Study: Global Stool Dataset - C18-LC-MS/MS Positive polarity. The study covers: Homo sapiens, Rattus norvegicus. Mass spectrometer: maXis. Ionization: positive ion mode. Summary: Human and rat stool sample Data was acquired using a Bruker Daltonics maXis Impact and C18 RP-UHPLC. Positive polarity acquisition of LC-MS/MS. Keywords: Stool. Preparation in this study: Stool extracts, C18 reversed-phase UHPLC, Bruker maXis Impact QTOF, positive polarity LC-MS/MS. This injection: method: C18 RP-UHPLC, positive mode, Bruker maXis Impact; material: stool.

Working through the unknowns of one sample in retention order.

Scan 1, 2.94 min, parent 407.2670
103.0550; 11 <C8H7+> | 110.0731; 11 | 120.0814; 71 <C8H10N+> | 121.0837; 8 | 129.1028; 100 <C6H13N2O+> | 130.1050; 10 | 132.1040; 7 | 134.0954; 6 <C9H12N+> | 136.0774; 6 | 143.1170; 27 <C7H15N2O+> | 147.1115; 8 <C6H15N2O2+> | 156.0780; 18 | 161.0724; 6 | 164.1078; 8 <C10H14NO+> | 179.0899; 7 | 186.1245; 7 | 187.1324; 8 <C10H19O3+> | 195.0773; 7 <C9H11N2O3+> | 201.1230; 7 <C9H17N2O3+> | 226.1557; 16 | 230.1370; 10 <C11H20NO4+> | 231.1494; 28 <C14H19N2O+> | 243.1117; 19 | 244.1302; 6 <C10H18N3O4+> | 246.1823; 10 | 248.1761; 7 <C14H22N3O+> | 258.1606; 12 <C15H20N3O+> | 276.1729; 14 <C20H22N+> | 279.1708; 16 <C15H23N2O3+> | 294.1824; 9 | 295.1848; 6 | 303.1110; 6 | 306.1478; 8 | 323.1980; 7 | 343.2338; 12 <C16H31N4O4+ (C5H4 lost)> | 407.2641; 17 <C21H35N4O4+ (precursor)>
Tentatively Lys-Phe-Leu, CC(C)CC(NC(=O)C(Cc1ccccc1)NC(=O)C(N)CCCCN)C(=O)O or a related isomer (C21H34N4O4, [M+H]+). Likely class: Polypeptides. (p = 0.52).
Chance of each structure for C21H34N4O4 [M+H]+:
Lys-Phe-Leu, CC(C)CC(NC(=O)C(Cc1ccccc1)NC(=O)C(N)CCCCN)C(=O)O: 20%
Lys-Phe-Ile, CCC(C)C(NC(=O)C(Cc1ccccc1)NC(=O)C(N)CCCCN)C(=O)O: 8%
other: 72%

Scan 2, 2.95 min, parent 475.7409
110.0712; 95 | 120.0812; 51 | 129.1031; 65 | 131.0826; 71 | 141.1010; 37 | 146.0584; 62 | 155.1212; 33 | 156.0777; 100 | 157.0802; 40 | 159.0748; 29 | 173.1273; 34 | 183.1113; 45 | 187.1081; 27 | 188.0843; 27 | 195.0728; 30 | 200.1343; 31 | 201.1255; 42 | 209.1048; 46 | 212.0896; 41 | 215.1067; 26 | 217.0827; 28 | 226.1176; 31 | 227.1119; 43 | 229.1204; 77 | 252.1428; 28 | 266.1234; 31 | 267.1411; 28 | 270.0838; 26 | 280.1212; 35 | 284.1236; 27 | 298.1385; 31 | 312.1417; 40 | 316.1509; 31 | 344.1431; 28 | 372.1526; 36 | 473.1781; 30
By mass alone: 129.1031 C6H13N2O+, 120.0812 C8H10N+. Possible markers: 120.0812 (phenylalanine immonium).

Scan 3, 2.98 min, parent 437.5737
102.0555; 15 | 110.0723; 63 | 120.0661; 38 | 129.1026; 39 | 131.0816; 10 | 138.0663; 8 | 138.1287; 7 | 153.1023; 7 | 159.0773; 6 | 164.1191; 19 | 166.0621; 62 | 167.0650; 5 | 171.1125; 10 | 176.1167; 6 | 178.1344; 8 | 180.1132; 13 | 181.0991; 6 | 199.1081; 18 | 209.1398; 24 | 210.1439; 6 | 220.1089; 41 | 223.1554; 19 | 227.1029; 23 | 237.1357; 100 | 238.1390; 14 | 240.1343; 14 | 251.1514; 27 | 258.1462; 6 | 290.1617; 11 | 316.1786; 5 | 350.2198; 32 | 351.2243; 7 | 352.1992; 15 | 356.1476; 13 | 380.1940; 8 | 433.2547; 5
By mass alone: 138.1287 C9H16N+, 102.0555 C4H8NO2+.

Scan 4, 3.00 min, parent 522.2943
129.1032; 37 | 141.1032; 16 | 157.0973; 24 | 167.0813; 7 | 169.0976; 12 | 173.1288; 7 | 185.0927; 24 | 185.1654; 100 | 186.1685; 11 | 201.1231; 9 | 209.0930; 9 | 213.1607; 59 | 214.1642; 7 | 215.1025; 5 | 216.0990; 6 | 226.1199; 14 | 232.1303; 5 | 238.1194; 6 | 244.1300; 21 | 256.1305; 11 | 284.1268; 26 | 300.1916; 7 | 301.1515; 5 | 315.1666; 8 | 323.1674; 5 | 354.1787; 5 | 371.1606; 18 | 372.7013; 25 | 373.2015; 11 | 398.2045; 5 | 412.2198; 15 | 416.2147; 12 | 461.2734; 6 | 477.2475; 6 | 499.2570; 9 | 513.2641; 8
By mass alone: 141.1032 C7H13N2O+, 129.1032 C6H13N2O+.

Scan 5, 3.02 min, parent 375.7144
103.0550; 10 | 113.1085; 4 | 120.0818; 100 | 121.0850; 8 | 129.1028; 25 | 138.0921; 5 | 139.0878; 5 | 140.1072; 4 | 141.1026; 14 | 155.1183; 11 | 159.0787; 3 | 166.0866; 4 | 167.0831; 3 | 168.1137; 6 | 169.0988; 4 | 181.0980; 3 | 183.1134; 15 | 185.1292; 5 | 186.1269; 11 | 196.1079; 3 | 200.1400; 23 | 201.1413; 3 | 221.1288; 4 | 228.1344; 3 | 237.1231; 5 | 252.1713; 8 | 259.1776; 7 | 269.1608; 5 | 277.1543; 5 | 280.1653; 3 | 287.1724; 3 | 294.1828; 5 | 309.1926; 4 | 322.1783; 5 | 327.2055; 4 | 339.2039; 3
By mass alone: 155.1183 C8H15N2O+, 129.1028 C6H13N2O+, 103.0550 C8H7+.

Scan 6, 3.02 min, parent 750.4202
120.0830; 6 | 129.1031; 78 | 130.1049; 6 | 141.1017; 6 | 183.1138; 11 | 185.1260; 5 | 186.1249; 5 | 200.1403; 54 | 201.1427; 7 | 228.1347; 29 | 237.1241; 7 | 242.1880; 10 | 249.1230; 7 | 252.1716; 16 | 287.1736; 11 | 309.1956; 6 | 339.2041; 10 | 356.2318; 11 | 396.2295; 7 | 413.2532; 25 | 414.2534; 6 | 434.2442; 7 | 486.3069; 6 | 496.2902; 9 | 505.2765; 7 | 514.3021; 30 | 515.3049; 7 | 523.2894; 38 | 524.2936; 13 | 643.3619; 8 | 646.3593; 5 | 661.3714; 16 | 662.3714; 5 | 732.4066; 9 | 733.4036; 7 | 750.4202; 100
Losses from the precursor: H2O to 732.4066. By mass alone: 129.1031 C6H13N2O+.

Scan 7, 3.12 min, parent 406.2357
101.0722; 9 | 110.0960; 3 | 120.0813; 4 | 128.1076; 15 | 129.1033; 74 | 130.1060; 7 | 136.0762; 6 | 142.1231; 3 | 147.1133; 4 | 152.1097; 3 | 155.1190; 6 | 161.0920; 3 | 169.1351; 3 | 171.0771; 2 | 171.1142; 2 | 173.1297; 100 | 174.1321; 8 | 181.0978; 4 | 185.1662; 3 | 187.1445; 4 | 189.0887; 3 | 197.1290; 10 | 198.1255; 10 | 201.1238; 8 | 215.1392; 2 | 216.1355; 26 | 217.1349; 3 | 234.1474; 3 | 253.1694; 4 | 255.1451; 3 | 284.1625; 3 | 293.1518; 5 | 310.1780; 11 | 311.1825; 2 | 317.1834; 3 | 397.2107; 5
By mass alone: 136.0762 C8H10NO+, 128.1076 C7H14NO+.

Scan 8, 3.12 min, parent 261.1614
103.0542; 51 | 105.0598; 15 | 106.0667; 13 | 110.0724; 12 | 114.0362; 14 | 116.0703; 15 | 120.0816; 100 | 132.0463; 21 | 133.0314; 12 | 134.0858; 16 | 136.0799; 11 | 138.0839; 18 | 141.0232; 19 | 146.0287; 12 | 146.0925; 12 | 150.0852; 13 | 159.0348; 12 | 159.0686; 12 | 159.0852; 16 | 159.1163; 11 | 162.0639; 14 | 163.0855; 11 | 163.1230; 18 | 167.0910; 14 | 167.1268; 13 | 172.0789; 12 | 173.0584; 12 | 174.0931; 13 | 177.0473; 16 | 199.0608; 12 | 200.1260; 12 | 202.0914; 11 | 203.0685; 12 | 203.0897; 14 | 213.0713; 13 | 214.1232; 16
Ranked ion formulas (unconfirmed): C12H25N2O2S+, score 0.22. By mass alone: 159.1163 C12H15+, 120.0816 C8H10N+, 116.0703 C5H10NO2+, 103.0542 C8H7+. Possible markers: 120.0816 (phenylalanine immonium).
